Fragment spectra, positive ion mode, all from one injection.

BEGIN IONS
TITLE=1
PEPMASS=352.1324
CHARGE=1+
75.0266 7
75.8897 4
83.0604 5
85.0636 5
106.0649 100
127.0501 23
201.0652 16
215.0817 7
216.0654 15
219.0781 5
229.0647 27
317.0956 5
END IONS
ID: Candidate ion formulas, none certain: C16H22N3O4S+, score 0.77. Assuming C16H22N3O4S+: main product ions: 317.0956 C16H17N2O3S+, 229.0647 C9H13N2O3S+, 216.0654 C12H10NO3+, 215.0817 C12H11N2O2+, 201.0652 C11H9N2O2+, 127.0501 C5H7N2O2+, 106.0649 C7H8N+, 83.0604 C4H7N2+, 75.0266 C3H7S+. Observed at 135 s.

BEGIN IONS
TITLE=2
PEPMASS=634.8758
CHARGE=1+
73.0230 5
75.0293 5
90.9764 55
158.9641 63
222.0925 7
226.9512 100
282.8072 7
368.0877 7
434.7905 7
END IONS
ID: Likely inorganic or metal-containing ion. Observed at 17 s.

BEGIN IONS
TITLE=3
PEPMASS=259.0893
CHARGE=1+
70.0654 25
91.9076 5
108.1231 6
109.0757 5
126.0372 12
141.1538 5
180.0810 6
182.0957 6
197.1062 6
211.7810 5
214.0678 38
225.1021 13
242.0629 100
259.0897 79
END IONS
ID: Mass differences fit NH3 to 242.0629, H2S to 225.1021, CH3NO to 214.0678. Candidate ion formulas, none certain: C14H15N2OS+, score 0.90. Top candidate: [M+H]+ of C14H14N2OS. Assuming C14H15N2OS+: fragment formulas: 242.0629 C14H12NOS+, 225.1021 C14H13N2O+, 214.0678 C13H12NS+, 197.1062 C13H13N2+, 182.0957 C13H12N+, 180.0810 C13H10N+, 126.0372 C6H8NS+, 109.0757 C6H9N2+, 70.0654 C4H8N+. Observed at 130 s.

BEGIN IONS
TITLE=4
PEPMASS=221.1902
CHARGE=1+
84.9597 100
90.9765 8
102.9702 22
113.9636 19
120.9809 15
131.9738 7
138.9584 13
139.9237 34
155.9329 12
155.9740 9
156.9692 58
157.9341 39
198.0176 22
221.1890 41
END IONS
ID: Tentative composition C15H25O+. The call may need more than this one scan. Much of the strong signal is not assigned to this ion. Observed at 615 s.

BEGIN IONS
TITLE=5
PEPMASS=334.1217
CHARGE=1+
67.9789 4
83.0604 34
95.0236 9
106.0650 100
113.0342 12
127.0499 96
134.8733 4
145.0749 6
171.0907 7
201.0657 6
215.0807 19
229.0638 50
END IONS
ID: Candidate ion formulas, none certain: C16H20N3O3S+, score 0.89. Top candidate: [M+H]+ of C16H19N3O3S. Assuming C16H20N3O3S+: peaks explained: 229.0638 C9H13N2O3S+, 215.0807 C12H11N2O2+, 201.0657 C11H9N2O2+, 171.0907 C11H11N2+, 145.0749 C9H9N2+, 127.0499 C5H7N2O2+, 113.0342 C4H5N2O2+, 106.0650 C7H8N+, 95.0236 C4H3N2O+, 83.0604 C4H7N2+. Observed at 135 s.

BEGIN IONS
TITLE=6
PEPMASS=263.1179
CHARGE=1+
157.0759 27 C10H9N2+
164.0596 5
185.0702 13 C11H9N2O+
263.1176 100 C17H15N2O+ (precursor)
END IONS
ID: Ion C17H15N2O+, likely [M+H]+ of C17H14N2O; structure open. Observed at 252 s.

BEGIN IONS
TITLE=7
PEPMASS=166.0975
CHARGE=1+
83.0604 5 C4H7N2+
108.0635 7
115.9639 10
124.0868 100 C6H10N3+
125.0709 8 C6H9N2O+
125.0904 5
142.9667 7
149.0909 12
166.0974 30 C8H12N3O+ (precursor)
END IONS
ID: Tentative composition C8H12N3O+. The call may need more than this one scan. Observed at 613 s.

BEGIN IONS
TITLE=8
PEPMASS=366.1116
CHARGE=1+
70.0653 11 C4H8N+
106.0649 100 C7H8N+
151.0863 11 C8H11N2O+
158.0268 8 C6H8NO2S+
172.0418 9 C7H10NO2S+
209.0750 11 C10H13N2OS+
216.0140 6
300.3638 7
349.7097 8
END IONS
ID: Ion C16H20N3O5S+, likely [M+H]+ of C16H19N3O5S; structure open. Observed at 125 s.
Possible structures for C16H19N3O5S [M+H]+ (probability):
- CC1=C(C(=O)O)NC(C(NC(=O)C(N)c2ccccc2)C(=O)O)SC1 30%
- CC1(C)C(C(=O)O)N2C(=O)C(NC(=O)C(N)c3ccccc3)C2S1=O 6%
- CC1CSC2C(NC(=O)C(N)c3ccccc3)C(=O)N2C1(O)C(=O)O 3%
- something else 61%

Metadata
Acquired on: Q Exactive
Preparation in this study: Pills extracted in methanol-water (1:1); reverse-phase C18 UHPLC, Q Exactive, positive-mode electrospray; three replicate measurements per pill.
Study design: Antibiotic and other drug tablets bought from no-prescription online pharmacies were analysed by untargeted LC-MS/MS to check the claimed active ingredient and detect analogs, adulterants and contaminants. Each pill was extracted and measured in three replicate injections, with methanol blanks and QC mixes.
Treatment: Cephalexin
Drug class: beta-lactam
Material: drug tablet or capsule
Method: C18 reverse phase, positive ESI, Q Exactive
Extract: methanol-water (1:1)
Data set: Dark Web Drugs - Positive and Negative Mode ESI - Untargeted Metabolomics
